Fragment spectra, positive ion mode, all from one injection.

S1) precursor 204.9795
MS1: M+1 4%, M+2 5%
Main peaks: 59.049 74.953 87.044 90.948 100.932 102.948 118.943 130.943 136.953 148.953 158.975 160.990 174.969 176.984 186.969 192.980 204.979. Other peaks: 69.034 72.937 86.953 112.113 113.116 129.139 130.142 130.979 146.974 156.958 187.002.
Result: Likely inorganic or metal-containing ion. (p = 0.80). It comes off at 124 s. Collision energy 32.

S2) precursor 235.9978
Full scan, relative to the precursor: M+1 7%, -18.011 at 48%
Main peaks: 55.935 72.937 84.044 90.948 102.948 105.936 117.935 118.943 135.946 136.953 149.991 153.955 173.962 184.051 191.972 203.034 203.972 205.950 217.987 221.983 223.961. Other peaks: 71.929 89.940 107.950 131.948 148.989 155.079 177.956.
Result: Likely inorganic or metal-containing ion. (p = 0.80). It comes off at 123 s. Collision energy 32.

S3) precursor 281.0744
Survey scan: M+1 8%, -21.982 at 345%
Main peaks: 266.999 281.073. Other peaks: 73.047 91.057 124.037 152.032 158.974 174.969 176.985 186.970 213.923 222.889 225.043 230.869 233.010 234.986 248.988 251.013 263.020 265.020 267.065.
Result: Likely siloxane background ion. A better scan would help confirm this. (p = 0.93). It comes off at 122 s. Collision energy 32.

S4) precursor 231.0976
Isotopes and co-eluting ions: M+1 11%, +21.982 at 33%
Main peaks: 74.060 [C3H8NO+] 84.044 [C4H6NO+] 102.055 [C4H8NO2+] 120.066 [C4H10NO3+] 140.071 [C7H10NO2+] 213.087 [C9H13N2O4+] 231.098 [precursor]. Other peaks: 56.050 [C3H6N+] 110.060 130.050 [C5H8NO3+] 157.089 167.084 169.061 185.092 [C8H13N2O3+] 213.921.
Result: Tentatively Glu-Thr, CC(O)C(NC(=O)C(N)CCC(=O)O)C(=O)O or a related isomer (C9H16N2O6, [M+H-H2O]+). (p = 0.62). It comes off at 123 s. Collision energy 32.
Ranked candidates: CC(O)C(NC(=O)C1CCC(=O)N1)C(=O)O as [M+H]+ 0.25 | Glu-Thr, CC(O)C(NC(=O)C(N)CCC(=O)O)C(=O)O as [M+H-H2O]+ 0.20 | gamma-glutamylthreonine, CC(O)C(NC(=O)CCC(N)C(=O)O)C(=O)O as [M+H-H2O]+ 0.04 | something else 0.51

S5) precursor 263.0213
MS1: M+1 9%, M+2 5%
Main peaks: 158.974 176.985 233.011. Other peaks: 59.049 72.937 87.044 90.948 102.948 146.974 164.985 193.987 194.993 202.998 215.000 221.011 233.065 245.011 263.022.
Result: Reads as iron adduct ion (FeC9H14NO3Na+). (p = 0.81). It comes off at 122 s. Collision energy 32.

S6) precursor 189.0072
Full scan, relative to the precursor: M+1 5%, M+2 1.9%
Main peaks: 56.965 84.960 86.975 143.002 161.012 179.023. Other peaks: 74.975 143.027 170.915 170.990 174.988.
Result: Reads as calcium adduct ion (CaC5H9O5+). (p = 0.87). It comes off at 124 s. Collision energy 32.

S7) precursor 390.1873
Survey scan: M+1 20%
Main peaks: 86.096 [C5H12N+] 132.102 [C6H14NO2+] 259.094. Other peaks: 84.045 [C4H6NO+] 130.050 [C5H8NO3+] 148.062 241.086 [C15H13O3+].
Result: Tentatively Glu-Glu-Ile, CCC(C)C(NC(=O)C(CCC(=O)O)NC(=O)C(N)CCC(=O)O)C(=O)O or a related isomer (C16H27N3O8, [M+H]+). (p = 0.50). It comes off at 121 s. Collision energy 32.
Ranked candidates for C16H27N3O8 [M+H]+: Glu-Glu-Ile, CCC(C)C(NC(=O)C(CCC(=O)O)NC(=O)C(N)CCC(=O)O)C(=O)O 0.30 | Glu-Glu-Leu, CC(C)CC(NC(=O)C(CCC(=O)O)NC(=O)C(N)CCC(=O)O)C(=O)O 0.10 | Glu-Ile-Glu, CCC(C)C(NC(=O)C(N)CCC(=O)O)C(=O)NC(CCC(=O)O)C(=O)O 0.03 | something else 0.57

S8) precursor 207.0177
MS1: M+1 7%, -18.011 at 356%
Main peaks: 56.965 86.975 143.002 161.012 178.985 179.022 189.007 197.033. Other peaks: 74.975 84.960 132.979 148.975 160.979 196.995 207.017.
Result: Reads as calcium adduct ion (CaC6H10NO3Na+). (p = 0.81). It comes off at 122 s. Collision energy 32.

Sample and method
Mass spectrometer: Thermo Q Exactive HF-X Orbitrap
Preparation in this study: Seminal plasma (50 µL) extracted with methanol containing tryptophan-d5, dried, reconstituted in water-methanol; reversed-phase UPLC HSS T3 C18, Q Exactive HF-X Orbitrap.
This injection: run type: pooled QC; material: Seminal plasma; chromatography: Reversed phase; Acquity UPLC HSS T3 C18 (100 x 2.1mm, 1.8um)
Data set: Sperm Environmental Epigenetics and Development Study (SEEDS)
